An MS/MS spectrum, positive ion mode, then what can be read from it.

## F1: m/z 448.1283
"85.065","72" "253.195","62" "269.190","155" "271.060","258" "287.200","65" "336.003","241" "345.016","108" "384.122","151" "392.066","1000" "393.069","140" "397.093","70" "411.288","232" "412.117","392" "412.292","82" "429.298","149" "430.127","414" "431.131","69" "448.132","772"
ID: Mass differences fit C4H8 to 392.066. By mass alone: 85.065 C5H9O+. No formula scored well. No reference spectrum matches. RT 317 s.

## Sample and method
Organism: Alternaria
MS platform: Q Exactive
Study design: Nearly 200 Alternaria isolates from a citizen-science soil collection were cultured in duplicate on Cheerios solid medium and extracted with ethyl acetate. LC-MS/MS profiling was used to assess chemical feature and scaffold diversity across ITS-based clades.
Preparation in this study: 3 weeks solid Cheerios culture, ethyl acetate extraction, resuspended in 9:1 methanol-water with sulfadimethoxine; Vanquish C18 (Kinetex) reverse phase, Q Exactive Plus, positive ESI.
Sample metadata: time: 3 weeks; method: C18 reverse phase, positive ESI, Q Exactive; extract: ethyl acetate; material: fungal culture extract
Project: Chemical and Genetic Fungal Diversity
Tags: LCMS, ALTERNARIA
